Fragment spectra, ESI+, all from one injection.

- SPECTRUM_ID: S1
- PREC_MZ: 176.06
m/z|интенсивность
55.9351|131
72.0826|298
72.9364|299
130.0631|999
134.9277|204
Likely inorganic or metal-containing ion. This scan alone may not settle the call. It comes off at 257 s.

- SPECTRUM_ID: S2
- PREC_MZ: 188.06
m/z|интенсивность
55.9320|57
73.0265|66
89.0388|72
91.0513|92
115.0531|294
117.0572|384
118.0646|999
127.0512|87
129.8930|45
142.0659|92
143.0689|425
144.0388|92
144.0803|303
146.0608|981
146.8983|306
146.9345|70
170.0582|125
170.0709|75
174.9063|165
Likely inorganic or metal-containing ion. This scan alone may not settle the call. It comes off at 257 s.

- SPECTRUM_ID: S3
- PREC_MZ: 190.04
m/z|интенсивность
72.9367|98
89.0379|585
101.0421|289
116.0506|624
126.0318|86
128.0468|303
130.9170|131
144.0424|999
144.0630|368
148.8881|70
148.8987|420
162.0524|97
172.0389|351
Likely inorganic or metal-containing ion. This scan alone may not settle the call. It comes off at 257 s.

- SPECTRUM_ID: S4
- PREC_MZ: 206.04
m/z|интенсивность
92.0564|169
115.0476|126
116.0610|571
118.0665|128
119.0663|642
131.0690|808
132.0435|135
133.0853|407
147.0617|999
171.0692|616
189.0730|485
Likely siloxane background ion. This scan alone may not settle the call. It comes off at 257 s.

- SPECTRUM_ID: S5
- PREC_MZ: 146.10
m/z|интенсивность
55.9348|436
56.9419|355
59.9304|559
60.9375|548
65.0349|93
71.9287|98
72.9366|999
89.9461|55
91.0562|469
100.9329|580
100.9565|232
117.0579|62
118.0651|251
Likely inorganic or metal-containing ion. It comes off at 258 s.

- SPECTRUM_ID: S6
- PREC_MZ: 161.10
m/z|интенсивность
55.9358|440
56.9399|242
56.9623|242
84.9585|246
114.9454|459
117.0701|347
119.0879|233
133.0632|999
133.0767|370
Likely inorganic or metal-containing ion. This scan alone may not settle the call. It comes off at 258 s.

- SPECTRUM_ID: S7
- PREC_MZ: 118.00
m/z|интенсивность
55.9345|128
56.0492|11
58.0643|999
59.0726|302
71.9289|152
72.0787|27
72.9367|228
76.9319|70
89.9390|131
Likely inorganic or metal-containing ion. This scan alone may not settle the call. It comes off at 258 s.

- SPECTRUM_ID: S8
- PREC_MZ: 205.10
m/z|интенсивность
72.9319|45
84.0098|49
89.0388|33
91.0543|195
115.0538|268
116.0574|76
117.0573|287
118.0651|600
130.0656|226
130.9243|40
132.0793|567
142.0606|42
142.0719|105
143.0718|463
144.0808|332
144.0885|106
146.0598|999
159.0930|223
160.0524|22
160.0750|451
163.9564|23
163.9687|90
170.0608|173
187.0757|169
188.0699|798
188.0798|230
Likely inorganic or metal-containing ion. This scan alone may not settle the call. The spectrum may be mixed. It comes off at 258 s.

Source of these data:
Organism: Mus musculus
Mass spectrometer: ABI Sciex 5600 TripleTOF
Study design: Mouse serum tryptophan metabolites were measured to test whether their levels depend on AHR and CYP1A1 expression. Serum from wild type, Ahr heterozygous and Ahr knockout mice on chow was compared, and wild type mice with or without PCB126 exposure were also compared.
Run details: treatment: none (chow diet); material: serum; genotype: Ahr knockout (Ahr-/-); chromatography: Reversed phase; ACQUITY UPLC BEH C18 (100 x 2.1mm,1.7um)
Study: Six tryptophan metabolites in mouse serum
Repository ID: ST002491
